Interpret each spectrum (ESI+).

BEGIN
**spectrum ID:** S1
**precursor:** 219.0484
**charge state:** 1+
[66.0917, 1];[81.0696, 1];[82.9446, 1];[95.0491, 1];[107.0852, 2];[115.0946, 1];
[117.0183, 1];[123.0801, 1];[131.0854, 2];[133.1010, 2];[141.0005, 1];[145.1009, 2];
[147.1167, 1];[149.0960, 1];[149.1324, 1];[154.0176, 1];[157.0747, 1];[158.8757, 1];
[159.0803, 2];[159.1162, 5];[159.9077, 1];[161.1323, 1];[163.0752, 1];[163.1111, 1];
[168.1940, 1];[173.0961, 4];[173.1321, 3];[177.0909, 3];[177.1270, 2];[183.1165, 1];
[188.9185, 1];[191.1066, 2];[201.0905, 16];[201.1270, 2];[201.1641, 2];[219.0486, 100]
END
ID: Small ions: 131.0854 C10H11+, 117.0183 C4H5O4+, 95.0491 C6H7O+, 81.0696 C6H9+. No formula scored well. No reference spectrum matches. tR 868 s.

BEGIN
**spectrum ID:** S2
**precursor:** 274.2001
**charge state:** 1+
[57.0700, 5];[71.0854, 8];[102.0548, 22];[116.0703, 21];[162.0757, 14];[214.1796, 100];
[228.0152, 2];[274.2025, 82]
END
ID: Precursor loses C2H4O2 to 214.1796. Tentative formulas, best first: C14H28NO4+ 0.69. Under C14H28NO4+: peaks explained: 214.1796 C12H24NO2+, 162.0757 C6H12NO4+, 116.0703 C5H10NO2+, 102.0548 C4H8NO2+, 71.0854 C5H11+, 57.0700 C4H9+. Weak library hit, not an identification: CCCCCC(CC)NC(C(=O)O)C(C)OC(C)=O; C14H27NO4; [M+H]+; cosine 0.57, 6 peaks. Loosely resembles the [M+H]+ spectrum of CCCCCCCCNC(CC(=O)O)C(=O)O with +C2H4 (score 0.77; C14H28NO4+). tR 863 s.

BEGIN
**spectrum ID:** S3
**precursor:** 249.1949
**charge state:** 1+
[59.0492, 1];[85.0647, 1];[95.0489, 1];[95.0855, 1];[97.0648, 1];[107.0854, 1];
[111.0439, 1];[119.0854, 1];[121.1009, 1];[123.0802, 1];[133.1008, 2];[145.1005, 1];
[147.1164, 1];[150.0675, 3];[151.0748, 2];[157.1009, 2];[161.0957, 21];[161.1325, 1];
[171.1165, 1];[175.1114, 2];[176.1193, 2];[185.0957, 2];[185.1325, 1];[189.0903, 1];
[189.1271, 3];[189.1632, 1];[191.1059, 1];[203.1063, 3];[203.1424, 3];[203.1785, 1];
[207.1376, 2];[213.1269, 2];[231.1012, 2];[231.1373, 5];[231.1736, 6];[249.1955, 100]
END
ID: Small ions: 161.1325 C12H17+, 145.1005 C11H13+, 133.1008 C10H13+, 123.0802 C8H11O+, 121.1009 C9H13+, 119.0854 C9H11+, 107.0854 C8H11+, 95.0855 C7H11+, 95.0489 C6H7O+, 85.0647 C5H9O+. No formula scored well. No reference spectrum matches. tR 920 s.

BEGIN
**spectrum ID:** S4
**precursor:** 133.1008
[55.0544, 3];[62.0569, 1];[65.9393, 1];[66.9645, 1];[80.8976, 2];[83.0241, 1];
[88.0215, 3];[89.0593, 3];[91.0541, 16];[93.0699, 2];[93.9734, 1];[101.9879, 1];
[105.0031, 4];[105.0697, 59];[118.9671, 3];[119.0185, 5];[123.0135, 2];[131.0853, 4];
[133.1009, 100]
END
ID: Ion formula C10H13+; adduct and structure open. A better scan would help confirm this. (p = 0.98). tR 898 s.
Peak formulas, by exact mass: 133.1009 C10H13+ (precursor); 105.0697 C8H9+ loss of C2H4; 91.0541 C7H7+ loss of C3H6; 55.0544 C4H7+ loss of C6H6

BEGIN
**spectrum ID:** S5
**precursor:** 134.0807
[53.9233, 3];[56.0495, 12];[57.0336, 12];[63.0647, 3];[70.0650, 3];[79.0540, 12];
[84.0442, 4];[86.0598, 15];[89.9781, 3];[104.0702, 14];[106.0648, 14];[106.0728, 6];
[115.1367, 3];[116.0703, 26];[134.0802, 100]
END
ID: Precursor loses H2O to 116.0703, CH2O to 104.0702, CH2O2 + H2O to 70.0650. Tentative formulas, best first: C5H12NO3+ 0.91. The first would be C5H11NO3 as [M+H]+. Under C5H12NO3+: assigned ions: 116.0703 C5H10NO2+, 104.0702 C4H10NO2+, 86.0598 C4H8NO+, 84.0442 C4H6NO+, 70.0650 C4H8N+, 57.0336 C3H5O+, 56.0495 C3H6N+. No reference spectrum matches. tR 933 s.

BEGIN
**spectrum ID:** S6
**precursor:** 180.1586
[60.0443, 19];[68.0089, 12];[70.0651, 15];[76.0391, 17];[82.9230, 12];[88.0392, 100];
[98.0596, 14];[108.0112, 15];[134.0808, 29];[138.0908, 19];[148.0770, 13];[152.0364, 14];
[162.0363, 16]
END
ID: No formula scored well. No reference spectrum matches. tR 898 s.

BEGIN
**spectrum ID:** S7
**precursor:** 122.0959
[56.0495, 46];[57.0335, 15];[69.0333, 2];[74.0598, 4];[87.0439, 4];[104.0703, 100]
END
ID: Ion formula C8H12N+; adduct and structure open. tR 826 s.

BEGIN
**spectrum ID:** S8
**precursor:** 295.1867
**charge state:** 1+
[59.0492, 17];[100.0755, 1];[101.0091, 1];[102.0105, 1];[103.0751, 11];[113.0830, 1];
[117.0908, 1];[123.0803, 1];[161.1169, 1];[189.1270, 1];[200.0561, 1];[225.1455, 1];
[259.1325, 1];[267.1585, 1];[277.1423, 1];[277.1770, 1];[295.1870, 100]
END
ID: Small ions: 161.1169 C8H17O3+, 103.0751 C5H11O2+, 100.0755 C5H10NO+, 59.0492 C3H7O+. No formula scored well. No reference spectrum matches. tR 857 s.

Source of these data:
Mass spectrometer: Q Exactive HF
Material: river surface water
Method: LC-HRMS Q Exactive HF, positive mode
Extract: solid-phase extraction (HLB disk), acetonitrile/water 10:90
Setting: river, Luxembourg monitoring
Data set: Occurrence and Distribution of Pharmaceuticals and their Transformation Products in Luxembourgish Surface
